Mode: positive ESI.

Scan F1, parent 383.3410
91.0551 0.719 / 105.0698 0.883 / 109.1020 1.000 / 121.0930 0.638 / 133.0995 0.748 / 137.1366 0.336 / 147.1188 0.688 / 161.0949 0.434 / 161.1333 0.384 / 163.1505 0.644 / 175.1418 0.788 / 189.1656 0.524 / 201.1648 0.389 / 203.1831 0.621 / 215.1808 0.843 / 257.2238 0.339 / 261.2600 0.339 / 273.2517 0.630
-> No formula scored well. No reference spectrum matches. Elutes at 6.5 min.

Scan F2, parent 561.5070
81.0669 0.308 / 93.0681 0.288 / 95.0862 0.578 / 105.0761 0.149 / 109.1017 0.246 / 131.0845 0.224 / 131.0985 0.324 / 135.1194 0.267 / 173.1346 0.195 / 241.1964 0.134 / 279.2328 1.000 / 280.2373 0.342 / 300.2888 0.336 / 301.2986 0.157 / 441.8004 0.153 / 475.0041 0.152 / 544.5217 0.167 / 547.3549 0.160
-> No formula scored well. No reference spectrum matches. Elutes at 6.5 min.

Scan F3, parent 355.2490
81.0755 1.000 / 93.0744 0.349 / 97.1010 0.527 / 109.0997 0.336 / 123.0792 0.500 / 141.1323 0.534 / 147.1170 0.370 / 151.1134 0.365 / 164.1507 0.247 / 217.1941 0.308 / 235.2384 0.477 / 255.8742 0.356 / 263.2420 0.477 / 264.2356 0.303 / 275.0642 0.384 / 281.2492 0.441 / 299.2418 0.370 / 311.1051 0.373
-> Losses from the precursor: C2H2O3 to 281.2492. No formula scored well. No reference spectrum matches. Elutes at 6.5 min.

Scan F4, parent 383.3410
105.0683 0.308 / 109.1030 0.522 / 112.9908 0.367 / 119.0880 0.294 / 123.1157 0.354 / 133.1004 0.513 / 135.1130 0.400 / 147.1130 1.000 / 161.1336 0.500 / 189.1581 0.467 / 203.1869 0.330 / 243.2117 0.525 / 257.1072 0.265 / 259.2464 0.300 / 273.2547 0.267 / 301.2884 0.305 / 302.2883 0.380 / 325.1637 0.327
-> No formula scored well. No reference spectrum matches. Elutes at 6.5 min.

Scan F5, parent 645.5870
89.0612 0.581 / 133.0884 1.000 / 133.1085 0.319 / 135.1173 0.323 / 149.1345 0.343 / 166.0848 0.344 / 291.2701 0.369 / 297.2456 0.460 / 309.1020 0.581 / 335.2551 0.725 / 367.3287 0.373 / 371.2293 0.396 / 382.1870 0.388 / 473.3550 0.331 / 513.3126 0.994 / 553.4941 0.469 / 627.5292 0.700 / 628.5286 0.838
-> No formula scored well. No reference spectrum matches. Elutes at 6.5 min.

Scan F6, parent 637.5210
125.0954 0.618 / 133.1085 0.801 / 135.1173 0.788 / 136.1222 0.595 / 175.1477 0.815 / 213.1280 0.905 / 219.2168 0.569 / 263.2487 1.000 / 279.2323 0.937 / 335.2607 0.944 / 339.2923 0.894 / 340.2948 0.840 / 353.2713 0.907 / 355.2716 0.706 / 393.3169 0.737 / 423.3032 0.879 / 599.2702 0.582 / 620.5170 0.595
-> Ion formula probably C42H69O4+. This scan alone may not settle the call. Elutes at 6.5 min.

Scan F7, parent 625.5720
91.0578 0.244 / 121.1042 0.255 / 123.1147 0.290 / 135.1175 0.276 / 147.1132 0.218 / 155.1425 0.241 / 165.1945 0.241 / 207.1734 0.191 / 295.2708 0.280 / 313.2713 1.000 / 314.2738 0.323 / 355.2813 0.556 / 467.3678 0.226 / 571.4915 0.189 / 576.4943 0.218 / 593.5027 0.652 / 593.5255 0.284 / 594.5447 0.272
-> No formula scored well. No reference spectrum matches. Elutes at 6.5 min.

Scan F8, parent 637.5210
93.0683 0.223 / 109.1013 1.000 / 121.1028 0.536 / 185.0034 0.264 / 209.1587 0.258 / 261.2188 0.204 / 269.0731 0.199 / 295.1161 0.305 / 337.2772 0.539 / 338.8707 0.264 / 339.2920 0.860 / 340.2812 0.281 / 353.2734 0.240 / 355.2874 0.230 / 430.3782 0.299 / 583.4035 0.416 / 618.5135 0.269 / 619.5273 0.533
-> Ion formula probably C42H69O4+. This scan alone may not settle the call. Elutes at 6.5 min.

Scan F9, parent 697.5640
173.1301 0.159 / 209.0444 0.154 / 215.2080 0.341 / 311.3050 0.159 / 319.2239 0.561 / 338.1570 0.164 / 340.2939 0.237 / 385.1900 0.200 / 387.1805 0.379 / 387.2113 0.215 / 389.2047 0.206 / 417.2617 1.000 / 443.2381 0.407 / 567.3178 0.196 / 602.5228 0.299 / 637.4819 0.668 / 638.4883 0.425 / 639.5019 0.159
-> Losses from the precursor: C3H9N to 638.4883. No formula scored well. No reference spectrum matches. Elutes at 6.5 min.

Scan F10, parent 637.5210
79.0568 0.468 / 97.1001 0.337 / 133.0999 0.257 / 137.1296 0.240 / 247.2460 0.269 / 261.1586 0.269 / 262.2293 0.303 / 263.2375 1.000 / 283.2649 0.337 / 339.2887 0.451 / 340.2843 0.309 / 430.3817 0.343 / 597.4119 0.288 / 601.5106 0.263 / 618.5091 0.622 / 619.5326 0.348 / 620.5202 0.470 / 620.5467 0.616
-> Ion formula probably C42H69O4+. Elutes at 6.5 min.

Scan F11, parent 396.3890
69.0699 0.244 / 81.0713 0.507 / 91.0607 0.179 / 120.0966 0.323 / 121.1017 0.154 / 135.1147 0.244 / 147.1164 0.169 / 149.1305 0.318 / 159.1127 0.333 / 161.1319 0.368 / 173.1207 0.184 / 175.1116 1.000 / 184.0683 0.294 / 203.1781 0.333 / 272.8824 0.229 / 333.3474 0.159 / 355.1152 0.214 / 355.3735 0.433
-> No formula scored well. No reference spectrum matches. Elutes at 6.6 min.

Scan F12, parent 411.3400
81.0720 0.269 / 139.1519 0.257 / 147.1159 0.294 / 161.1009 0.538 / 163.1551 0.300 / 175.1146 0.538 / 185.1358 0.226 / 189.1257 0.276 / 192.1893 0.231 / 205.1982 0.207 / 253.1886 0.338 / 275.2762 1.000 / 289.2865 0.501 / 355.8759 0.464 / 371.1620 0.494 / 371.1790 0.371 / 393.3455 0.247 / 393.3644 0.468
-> No formula scored well. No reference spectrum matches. Elutes at 6.6 min.

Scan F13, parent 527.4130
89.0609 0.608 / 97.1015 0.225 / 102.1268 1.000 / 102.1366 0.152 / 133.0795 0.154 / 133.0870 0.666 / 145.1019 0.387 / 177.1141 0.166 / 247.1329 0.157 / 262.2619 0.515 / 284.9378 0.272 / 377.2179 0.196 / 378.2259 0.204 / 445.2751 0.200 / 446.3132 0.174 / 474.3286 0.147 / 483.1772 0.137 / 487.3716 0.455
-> No formula scored well. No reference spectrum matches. Elutes at 6.6 min.

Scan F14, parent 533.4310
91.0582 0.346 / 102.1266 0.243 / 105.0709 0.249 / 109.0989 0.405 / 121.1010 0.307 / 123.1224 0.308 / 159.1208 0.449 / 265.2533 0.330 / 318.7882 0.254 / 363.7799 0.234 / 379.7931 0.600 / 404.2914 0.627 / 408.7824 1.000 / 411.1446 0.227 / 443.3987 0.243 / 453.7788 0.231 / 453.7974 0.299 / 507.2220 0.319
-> No formula scored well. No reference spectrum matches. Elutes at 6.6 min.

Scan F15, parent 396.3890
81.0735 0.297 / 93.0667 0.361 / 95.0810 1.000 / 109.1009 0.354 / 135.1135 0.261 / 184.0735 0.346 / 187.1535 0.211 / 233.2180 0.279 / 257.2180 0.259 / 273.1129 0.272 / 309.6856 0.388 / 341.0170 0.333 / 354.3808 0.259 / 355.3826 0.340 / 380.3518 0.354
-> No formula scored well. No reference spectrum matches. Elutes at 6.6 min.

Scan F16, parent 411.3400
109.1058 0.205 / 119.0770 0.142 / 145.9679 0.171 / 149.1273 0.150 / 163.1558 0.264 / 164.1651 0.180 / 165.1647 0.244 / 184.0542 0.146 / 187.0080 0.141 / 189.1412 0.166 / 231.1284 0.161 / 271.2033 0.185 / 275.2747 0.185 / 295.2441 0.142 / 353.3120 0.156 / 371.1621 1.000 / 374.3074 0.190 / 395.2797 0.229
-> No formula scored well. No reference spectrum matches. Elutes at 6.6 min.

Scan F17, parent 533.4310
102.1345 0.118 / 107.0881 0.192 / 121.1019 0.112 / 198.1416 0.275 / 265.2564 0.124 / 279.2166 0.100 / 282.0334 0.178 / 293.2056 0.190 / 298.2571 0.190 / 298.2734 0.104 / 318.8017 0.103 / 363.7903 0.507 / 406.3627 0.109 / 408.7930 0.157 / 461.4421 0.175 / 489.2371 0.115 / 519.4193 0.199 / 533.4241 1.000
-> No formula scored well. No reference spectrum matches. Elutes at 6.6 min.

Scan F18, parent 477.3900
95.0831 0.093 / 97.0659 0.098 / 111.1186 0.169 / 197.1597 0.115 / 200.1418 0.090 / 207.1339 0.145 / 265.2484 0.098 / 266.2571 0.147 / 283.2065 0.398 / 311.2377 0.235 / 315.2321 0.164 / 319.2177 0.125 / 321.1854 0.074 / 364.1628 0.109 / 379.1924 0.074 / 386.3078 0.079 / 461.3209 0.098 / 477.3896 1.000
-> No formula scored well. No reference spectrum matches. Elutes at 6.6 min.

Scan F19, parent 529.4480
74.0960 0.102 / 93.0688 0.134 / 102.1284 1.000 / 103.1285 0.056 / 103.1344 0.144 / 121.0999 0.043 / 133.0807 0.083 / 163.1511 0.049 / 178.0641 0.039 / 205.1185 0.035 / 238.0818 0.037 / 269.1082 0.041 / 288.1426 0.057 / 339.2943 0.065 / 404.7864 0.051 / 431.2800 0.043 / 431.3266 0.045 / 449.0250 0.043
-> No formula scored well. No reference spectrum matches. Elutes at 6.7 min.

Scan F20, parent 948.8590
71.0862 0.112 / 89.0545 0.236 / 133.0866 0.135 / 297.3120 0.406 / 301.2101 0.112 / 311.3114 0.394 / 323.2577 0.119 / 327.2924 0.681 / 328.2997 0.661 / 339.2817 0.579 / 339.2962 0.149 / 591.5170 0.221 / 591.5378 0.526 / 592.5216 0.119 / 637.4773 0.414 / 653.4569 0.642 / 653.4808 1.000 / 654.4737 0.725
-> No formula scored well. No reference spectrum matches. Elutes at 6.7 min.

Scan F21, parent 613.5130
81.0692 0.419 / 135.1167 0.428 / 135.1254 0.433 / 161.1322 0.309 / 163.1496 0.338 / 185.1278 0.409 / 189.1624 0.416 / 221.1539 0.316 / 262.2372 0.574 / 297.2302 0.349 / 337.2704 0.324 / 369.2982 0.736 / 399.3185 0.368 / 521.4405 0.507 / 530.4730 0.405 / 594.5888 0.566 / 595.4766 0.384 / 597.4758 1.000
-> No formula scored well. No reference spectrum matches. Elutes at 6.7 min.

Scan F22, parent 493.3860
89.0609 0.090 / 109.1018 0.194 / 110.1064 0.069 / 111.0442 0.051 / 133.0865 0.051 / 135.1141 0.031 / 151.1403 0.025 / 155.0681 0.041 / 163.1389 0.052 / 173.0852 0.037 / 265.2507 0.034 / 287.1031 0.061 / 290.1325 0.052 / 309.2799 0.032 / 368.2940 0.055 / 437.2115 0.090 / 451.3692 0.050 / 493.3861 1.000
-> No formula scored well. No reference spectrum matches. Elutes at 6.7 min.

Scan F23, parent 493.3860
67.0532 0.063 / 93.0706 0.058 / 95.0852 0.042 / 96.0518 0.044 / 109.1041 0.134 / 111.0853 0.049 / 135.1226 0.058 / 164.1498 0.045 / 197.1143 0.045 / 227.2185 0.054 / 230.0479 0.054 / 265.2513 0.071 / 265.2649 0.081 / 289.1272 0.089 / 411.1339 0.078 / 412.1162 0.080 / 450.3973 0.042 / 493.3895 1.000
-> No formula scored well. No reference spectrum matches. Elutes at 6.7 min.

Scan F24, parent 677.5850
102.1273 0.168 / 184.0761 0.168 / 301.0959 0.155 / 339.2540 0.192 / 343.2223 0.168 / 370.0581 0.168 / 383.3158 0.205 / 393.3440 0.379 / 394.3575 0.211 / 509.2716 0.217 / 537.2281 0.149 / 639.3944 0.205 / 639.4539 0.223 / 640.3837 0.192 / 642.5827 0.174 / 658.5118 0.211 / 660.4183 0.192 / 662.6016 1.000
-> No formula scored well. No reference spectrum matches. Elutes at 6.7 min.

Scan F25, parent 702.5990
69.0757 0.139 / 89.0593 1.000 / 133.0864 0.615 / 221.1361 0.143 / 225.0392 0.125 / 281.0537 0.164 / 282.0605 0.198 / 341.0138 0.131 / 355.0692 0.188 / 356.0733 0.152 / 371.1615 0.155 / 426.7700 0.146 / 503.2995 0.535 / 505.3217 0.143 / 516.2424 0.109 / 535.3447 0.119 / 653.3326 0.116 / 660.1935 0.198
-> No formula scored well. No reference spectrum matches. Elutes at 6.7 min.

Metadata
Acquired on: Xevo TQ MS
Run type: blank
Title: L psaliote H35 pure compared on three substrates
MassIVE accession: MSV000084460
